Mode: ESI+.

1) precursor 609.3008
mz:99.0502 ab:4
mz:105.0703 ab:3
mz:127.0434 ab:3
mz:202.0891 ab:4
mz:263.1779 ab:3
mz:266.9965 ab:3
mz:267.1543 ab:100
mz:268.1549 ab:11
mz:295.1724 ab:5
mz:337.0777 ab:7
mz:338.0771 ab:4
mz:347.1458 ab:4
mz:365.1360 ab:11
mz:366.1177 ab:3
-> Tentative composition C35H41N6O2S+. RT 3.0 min.

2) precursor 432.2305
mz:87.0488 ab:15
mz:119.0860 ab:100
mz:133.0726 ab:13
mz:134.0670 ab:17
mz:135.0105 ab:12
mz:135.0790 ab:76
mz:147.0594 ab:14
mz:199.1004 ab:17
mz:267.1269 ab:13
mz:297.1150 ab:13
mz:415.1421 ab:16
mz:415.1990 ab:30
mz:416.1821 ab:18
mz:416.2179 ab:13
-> Tentative composition C22H35NNaO6+. This ion alone may not settle the call. RT 5.2 min.

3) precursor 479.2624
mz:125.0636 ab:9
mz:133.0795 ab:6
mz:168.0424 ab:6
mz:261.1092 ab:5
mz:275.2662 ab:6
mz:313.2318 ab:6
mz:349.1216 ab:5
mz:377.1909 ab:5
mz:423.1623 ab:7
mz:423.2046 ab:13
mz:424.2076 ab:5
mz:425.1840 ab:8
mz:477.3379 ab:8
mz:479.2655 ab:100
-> Mass differences fit C4H8 to 423.2046. RT 7.5 min.

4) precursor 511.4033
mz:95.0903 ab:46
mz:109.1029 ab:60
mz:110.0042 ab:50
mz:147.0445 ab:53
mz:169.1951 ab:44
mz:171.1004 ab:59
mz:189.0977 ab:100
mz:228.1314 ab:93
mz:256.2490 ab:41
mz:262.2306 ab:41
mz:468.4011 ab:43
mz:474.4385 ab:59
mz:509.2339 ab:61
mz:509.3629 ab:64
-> Mass differences fit HNCO to 468.4011. By mass alone: 169.1951 C12H25+, 109.1029 C8H13+. RT 8.2 min.

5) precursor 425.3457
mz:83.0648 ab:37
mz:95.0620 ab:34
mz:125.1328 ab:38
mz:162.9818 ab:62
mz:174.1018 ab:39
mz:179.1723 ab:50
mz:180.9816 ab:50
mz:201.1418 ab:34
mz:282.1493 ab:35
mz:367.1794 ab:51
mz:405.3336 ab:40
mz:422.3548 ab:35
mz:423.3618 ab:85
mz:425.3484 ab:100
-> By mass alone: 125.1328 C9H17+, 95.0620 C5H7N2+. RT 8.7 min.

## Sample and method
Organism: Homo sapiens
Mass spectrometer: maXis
Study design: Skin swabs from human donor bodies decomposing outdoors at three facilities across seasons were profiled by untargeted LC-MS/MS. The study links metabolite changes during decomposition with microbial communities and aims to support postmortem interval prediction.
Treatment: decomposition of donor body outdoors
Material: skin swab
Method: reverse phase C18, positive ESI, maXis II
Extract: 80% methanol
Clinical group: deceased
Dataset: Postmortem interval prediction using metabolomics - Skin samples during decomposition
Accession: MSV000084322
